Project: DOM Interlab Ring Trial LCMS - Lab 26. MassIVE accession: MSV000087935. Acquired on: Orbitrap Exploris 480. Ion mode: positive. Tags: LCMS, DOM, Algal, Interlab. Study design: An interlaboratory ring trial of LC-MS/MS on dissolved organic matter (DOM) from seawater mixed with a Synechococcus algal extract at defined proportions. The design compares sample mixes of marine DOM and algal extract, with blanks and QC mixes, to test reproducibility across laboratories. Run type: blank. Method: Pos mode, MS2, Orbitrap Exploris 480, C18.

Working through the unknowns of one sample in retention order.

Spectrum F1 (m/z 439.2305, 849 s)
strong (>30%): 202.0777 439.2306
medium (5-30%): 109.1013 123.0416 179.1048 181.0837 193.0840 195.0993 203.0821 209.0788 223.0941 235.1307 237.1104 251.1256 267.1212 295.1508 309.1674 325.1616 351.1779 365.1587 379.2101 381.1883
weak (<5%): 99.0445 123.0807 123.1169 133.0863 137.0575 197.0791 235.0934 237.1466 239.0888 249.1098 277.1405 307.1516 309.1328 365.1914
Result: Ion formula probably C21H36NaO8+.
Peaks:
- 109.1013 C8H13+
- 123.0416 C5H8NaO2+
- 123.1169 C9H15+
- 133.0863 C6H13O3+
- 137.0575 C6H10NaO2+
- 179.1048 C9H16NaO2+
- 181.0837 C8H14NaO3+
- 193.0840 C9H14NaO3+
- 195.0993 C9H16NaO3+
- 209.0788 C9H14NaO4+
- 223.0941 C10H16NaO4+
- 235.0934 C11H16NaO4+
- 235.1307 C12H20NaO3+
- 237.1104 C11H18NaO4+
- 249.1098 C12H18NaO4+
- 251.1256 C12H20NaO4+
- 267.1212 C12H20NaO5+
- 295.1508 C14H24NaO5+
- 307.1516 C15H24NaO5+
- 309.1674 C15H26NaO5+
- 325.1616 C15H26NaO6+
- 351.1779 C17H28NaO6+ loss of C4H8O2
- 379.2101 C19H32NaO6+ loss of C2H4O2
- 381.1883 C18H30NaO7+ loss of C3H6O
- 439.2306 C21H36NaO8+ precursor

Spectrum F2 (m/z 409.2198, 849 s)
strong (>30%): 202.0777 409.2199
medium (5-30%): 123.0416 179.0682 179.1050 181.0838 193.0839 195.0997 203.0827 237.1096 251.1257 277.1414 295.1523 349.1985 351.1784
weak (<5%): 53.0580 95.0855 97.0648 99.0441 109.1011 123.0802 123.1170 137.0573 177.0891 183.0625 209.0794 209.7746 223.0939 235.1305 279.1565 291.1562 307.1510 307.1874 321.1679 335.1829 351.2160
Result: Ion C20H34NaO7+, likely [M+Na]+ of C20H34O7; structure open.

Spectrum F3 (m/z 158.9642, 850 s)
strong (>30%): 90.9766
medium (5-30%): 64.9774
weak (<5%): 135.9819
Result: Likely inorganic or metal-containing ion.

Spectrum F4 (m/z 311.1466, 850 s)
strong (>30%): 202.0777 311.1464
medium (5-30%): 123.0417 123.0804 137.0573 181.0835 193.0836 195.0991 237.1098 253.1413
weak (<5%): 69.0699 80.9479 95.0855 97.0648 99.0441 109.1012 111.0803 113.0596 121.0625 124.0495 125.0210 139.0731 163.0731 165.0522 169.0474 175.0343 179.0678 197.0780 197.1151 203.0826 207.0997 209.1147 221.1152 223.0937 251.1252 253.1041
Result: Ion formula probably C14H24NaO6+.
Peaks:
- 69.0699 C5H9+
- 95.0855 C7H11+
- 97.0648 C6H9O+
- 99.0441 C5H7O2+
- 109.1012 C8H13+
- 111.0803 C7H11O+
- 113.0596 C6H9O2+
- 121.0625 C6H10NaO+
- 123.0417 C5H8NaO2+
- 125.0210 C4H6NaO3+
- 137.0573 C6H10NaO2+
- 139.0731 C6H12NaO2+
- 163.0731 C8H12NaO2+
- 165.0522 C7H10NaO3+
- 169.0474 C6H10NaO4+
- 179.0678 C8H12NaO3+
- 181.0835 C8H14NaO3+
- 193.0836 C9H14NaO3+
- 195.0991 C9H16NaO3+
- 197.0780 C8H14NaO4+
- 197.1151 C9H18NaO3+
- 207.0997 C10H16NaO3+
- 209.1147 C10H18NaO3+
- 221.1152 C11H18NaO3+ loss of C3H6O3
- 223.0937 C10H16NaO4+ loss of C4H8O2
- 237.1098 C11H18NaO4+ loss of C3H6O2
- 251.1252 C12H20NaO4+ loss of C2H4O2
- 253.1041 C11H18NaO5+ loss of C3H6O
- 253.1413 C12H22NaO4+ loss of C2H2O2
- 311.1464 C14H24NaO6+ precursor

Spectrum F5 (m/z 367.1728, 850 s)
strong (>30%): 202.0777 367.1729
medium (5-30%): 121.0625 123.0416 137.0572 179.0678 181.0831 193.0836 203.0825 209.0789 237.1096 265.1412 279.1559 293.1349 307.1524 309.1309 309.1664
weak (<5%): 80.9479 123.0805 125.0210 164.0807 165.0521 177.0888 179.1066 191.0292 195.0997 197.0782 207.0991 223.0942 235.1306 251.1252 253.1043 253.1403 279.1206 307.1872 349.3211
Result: Ion C17H28NaO7+, likely [M+Na]+ of C17H28O7; structure open.
Peaks:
- 121.0625 C6H10NaO+
- 123.0416 C5H8NaO2+
- 125.0210 C4H6NaO3+
- 137.0572 C6H10NaO2+
- 165.0521 C7H10NaO3+
- 177.0888 C9H14NaO2+
- 179.0678 C8H12NaO3+
- 179.1066 C11H15O2+
- 181.0831 C8H14NaO3+
- 193.0836 C9H14NaO3+
- 195.0997 C9H16NaO3+
- 197.0782 C8H14NaO4+
- 207.0991 C10H16NaO3+
- 209.0789 C9H14NaO4+
- 223.0942 C10H16NaO4+
- 235.1306 C12H20NaO3+
- 237.1096 C11H18NaO4+
- 251.1252 C12H20NaO4+
- 253.1043 C11H18NaO5+
- 253.1403 C12H22NaO4+
- 265.1412 C13H22NaO4+
- 279.1206 C13H20NaO5+ loss of C4H8O2
- 279.1559 C14H24NaO4+ loss of C3H4O3
- 293.1349 C14H22NaO5+ loss of C3H6O2
- 307.1524 C15H24NaO5+ loss of C2H4O2
- 309.1309 C14H22NaO6+ loss of C3H6O
- 309.1664 C15H26NaO5+ loss of C2H2O2
- 367.1729 C17H28NaO7+ precursor

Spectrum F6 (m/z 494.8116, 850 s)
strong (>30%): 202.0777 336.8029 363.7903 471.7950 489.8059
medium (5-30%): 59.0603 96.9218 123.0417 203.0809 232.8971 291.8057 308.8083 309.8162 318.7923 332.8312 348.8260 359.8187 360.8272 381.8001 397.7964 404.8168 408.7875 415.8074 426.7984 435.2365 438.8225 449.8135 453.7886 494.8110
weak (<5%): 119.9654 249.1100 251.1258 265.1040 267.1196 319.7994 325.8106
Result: Likely inorganic or metal-containing ion.

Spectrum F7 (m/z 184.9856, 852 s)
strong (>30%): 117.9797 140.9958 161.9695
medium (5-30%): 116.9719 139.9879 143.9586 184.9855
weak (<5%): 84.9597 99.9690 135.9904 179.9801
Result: Likely inorganic or metal-containing ion.

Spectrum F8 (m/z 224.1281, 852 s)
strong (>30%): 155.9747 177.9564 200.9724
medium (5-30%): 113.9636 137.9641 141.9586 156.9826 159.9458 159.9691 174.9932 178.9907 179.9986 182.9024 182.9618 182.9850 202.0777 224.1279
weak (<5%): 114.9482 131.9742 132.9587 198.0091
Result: Ion formula probably C12H18NO3+. This ion alone may not settle the call. Much of the strong signal is not assigned to this ion.

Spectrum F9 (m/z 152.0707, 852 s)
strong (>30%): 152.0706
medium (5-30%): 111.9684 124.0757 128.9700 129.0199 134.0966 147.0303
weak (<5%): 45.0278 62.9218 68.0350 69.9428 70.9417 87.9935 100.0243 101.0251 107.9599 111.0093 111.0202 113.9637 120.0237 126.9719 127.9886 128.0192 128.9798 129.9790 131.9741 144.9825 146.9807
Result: Ion formula probably C8H10NO2+.

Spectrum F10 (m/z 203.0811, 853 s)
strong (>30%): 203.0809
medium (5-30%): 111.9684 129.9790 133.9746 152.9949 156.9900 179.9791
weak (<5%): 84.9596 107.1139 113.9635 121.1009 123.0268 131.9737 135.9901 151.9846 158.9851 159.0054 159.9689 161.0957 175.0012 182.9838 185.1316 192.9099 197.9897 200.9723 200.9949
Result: Small ions: 121.1009 C9H13+.

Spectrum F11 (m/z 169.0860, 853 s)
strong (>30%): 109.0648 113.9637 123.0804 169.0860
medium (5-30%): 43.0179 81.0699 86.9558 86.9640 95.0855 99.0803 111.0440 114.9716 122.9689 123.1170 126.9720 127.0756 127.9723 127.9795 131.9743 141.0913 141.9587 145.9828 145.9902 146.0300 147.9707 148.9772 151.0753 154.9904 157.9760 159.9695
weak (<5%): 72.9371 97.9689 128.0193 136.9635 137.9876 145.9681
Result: Ion C9H13O3+, likely [M+H]+ of C9H12O3; structure open.
Possible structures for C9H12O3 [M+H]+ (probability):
- 6% 3-methyl-2-(3-oxobutyl)-2H-furan-5-one, CC(=O)CCC1OC(=O)C=C1C
- 4% Epoxyoxophorone, CC1(C)CC(=O)C2OC2(C)C1=O
- 90% none of these
Peaks:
- 43.0179 C2H3O+
- 81.0699 C6H9+ loss of C3H4O3
- 95.0855 C7H11+ loss of C2H2O3
- 99.0803 C6H11O+ loss of C3H2O2
- 109.0648 C7H9O+ loss of C2H4O2
- 111.0440 C6H7O2+ loss of C3H6O
- 127.0756 C7H11O2+ loss of C2H2O
- 141.0913 C8H13O2+ loss of CO
- 151.0753 C9H11O2+ loss of H2O
- 169.0860 C9H13O3+ precursor

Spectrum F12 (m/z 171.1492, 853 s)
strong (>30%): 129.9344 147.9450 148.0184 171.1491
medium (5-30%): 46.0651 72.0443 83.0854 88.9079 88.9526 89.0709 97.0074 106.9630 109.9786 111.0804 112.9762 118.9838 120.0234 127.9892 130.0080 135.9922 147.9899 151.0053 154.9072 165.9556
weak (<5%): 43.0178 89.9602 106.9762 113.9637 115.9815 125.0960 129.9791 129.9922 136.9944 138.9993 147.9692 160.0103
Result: Ion formula probably C9H19N2O+.

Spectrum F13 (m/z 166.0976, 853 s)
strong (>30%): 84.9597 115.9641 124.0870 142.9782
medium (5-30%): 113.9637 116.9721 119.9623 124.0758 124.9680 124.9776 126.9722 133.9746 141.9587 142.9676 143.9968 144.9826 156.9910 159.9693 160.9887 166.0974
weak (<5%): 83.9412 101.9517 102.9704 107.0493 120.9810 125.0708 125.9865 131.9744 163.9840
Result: Composition C8H12N3O+; not identified further. This scan alone may not settle the call. Much of the strong signal is not assigned to this ion.

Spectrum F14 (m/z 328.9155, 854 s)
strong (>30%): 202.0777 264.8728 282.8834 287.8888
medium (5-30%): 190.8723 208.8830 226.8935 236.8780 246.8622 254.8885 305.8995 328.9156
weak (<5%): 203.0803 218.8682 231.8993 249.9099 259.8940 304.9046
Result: Likely inorganic or metal-containing ion.

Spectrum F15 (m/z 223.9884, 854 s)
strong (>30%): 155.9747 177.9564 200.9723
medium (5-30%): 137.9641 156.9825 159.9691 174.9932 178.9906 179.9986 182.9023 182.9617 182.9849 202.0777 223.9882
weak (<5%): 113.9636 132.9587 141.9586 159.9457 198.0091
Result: Likely inorganic or metal-containing ion.

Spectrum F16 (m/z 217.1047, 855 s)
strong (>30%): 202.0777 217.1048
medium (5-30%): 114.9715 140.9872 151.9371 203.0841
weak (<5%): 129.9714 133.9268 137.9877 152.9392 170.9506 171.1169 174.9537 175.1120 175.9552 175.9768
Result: Likely inorganic or metal-containing ion. This scan alone may not settle the call.
